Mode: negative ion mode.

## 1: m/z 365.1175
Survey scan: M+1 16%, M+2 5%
[52.955,0.03]; [55.028,0.02]; [71.000,0.08]; [109.075,0.03]; [114.037,0.19] [C5H8NS-]; [117.033,0.02]; [132.011,0.10] [C4H6NO2S-]; [137.070,0.08] [C7H9N2O-]; [149.060,0.31] [C9H9O2-]; [156.029,0.05] [C6H6NO4-]; [158.028,0.03]; [161.876,0.03]; [167.082,0.03]; [169.097,1.00] [C8H13N2O2-]; [170.101,0.03]; [174.055,0.10] [C10H8NO2-]; [200.994,0.02]; [211.121,0.05] [C14H15N2-]; [216.987,0.03]; [221.000,0.12] [C9H5N2O3S-]; [241.010,0.14]; [250.054,0.04]; [255.114,0.42]; [256.118,0.05]; [261.016,0.06]; [278.931,0.02]; [284.980,0.03]; [287.141,0.26]
Result: Tentatively COC(=O)C(NC(=O)Cc1ccccc1)C1NC(C(=O)O)C(C)(C)S1 (C17H22N2O5S, [M-H]-). Likely class: Carboxylic acids and derivatives. Eluted at 663 s. Collision energy 30.
Chance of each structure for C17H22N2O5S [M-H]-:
  0.54 COC(=O)C(NC(=O)Cc1ccccc1)C1NC(C(=O)O)C(C)(C)S1
  0.06 COC(=O)C(=CNC(C(=O)O)C(C)(C)S)NC(=O)Cc1ccccc1
  0.40 something else

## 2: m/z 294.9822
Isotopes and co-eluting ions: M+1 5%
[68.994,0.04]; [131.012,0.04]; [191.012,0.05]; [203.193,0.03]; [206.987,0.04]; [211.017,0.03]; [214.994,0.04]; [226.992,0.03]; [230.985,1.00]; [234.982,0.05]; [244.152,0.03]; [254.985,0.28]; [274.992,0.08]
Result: Reads as inorganic or metal-containing ion. Eluted at 665 s. Collision energy 30.

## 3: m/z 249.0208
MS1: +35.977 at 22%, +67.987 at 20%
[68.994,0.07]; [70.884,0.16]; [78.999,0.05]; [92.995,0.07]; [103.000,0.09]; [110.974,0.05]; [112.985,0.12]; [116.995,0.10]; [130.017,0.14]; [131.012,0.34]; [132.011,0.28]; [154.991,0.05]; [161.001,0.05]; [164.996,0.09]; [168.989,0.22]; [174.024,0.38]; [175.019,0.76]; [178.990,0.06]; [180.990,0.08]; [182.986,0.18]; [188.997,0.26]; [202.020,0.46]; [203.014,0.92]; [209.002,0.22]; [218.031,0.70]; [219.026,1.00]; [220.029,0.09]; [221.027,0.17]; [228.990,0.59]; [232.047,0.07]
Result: Neutral losses: CH2O2 to 203.014, C2H4O2 to 188.997, C2H2O3 to 175.019. Eluted at 665 s. Collision energy 30.

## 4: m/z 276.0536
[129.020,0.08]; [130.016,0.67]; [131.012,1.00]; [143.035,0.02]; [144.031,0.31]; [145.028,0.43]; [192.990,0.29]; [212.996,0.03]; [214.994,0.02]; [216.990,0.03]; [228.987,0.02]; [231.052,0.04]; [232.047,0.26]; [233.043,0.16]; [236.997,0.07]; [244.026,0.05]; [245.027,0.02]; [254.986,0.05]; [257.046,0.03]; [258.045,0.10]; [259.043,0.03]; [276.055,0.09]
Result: Ranked ion formulas (unconfirmed): C13H11ClN3O2- 0.11. Eluted at 666 s. Collision energy 30.

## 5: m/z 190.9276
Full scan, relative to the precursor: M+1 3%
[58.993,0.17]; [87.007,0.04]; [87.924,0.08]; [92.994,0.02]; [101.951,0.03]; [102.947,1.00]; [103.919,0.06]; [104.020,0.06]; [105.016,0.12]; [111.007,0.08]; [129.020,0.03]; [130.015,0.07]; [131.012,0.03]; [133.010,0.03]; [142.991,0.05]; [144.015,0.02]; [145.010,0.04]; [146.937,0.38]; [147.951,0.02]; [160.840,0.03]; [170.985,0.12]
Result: Reads as inorganic or metal-containing ion. Eluted at 670 s. Collision energy 30.

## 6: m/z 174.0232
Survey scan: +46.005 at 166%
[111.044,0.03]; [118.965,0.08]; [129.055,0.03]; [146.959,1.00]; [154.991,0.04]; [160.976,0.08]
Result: Reads as inorganic or metal-containing ion. Eluted at 670 s. Collision energy 30.

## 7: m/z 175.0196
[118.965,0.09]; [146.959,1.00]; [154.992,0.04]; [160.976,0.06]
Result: Reads as inorganic or metal-containing ion. Eluted at 670 s. Collision energy 30.

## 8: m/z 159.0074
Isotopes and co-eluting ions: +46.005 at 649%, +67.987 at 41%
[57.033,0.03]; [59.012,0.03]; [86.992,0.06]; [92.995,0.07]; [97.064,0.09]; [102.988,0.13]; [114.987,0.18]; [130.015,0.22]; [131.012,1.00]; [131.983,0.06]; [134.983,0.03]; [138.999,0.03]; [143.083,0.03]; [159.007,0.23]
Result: C9H3O3-; most likely C9H4O3 as [M-H]-. No structure assigned. Eluted at 672 s. Collision energy 30.

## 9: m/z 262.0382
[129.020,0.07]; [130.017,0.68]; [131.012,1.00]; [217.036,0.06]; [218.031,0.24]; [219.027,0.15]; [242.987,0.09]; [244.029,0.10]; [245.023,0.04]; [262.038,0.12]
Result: Reads as metal adduct ion. Eluted at 675 s. Collision energy 30.

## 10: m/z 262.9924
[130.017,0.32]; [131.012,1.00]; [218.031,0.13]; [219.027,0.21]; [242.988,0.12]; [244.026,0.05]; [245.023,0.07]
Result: Tentative composition C6H3F7NaO2-. This ion alone may not settle the call. Eluted at 676 s. Collision energy 30.

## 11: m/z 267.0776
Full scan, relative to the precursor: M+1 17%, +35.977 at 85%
[120.044,1.00] [C7H6NO-]; [121.047,0.03]; [178.990,0.03]; [182.988,0.02]; [198.998,0.04]; [206.988,0.06]; [226.995,0.08]; [246.999,0.12]
Result: Tentatively N-(benzoylcarbamoyl)benzamide, O=C(NC(=O)c1ccccc1)NC(=O)c1ccccc1 (C15H12N2O3, [M-H]-). Eluted at 677 s. Collision energy 30.
Chance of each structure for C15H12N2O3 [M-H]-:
  0.54 N-(benzoylcarbamoyl)benzamide, O=C(NC(=O)c1ccccc1)NC(=O)c1ccccc1
  0.46 something else

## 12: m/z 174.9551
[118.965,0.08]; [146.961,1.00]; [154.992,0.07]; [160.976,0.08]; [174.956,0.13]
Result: Likely calcium adduct ion: CaC3H3O6-. A better scan would help confirm this. Eluted at 678 s. Collision energy 30.

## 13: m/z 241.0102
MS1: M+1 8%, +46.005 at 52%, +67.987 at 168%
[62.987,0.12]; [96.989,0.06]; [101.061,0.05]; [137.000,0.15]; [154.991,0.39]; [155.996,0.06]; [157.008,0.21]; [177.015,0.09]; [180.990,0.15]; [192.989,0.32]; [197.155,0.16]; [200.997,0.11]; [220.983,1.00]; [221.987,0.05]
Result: Tentative composition C6H4F7O2-. Eluted at 679 s. Collision energy 30.

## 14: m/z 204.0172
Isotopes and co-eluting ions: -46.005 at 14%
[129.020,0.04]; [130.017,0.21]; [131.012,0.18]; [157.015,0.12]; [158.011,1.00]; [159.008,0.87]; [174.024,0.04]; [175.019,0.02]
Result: Neutral losses: CH2O2 to 158.011, C2H2O3 to 130.017. Eluted at 681 s. Collision energy 30.

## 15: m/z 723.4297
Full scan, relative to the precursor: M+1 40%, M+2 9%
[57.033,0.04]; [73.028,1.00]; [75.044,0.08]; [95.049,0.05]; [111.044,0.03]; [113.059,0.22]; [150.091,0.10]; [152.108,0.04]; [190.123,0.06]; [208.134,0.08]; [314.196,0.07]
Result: No annotation. Eluted at 681 s. Collision energy 30.

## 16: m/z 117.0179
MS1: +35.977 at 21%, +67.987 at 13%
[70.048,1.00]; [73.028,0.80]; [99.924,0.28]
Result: Reads as inorganic or metal-containing ion. A better scan would help confirm this. Eluted at 687 s. Collision energy 30.

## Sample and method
Organism: Homo sapiens
Acquired on: Agilent 6545 QTOF
Strain: MDA-MB-231
Genotype: control (empty vector)
Material: breast cancer cells
Extract: 80% methanol
Sample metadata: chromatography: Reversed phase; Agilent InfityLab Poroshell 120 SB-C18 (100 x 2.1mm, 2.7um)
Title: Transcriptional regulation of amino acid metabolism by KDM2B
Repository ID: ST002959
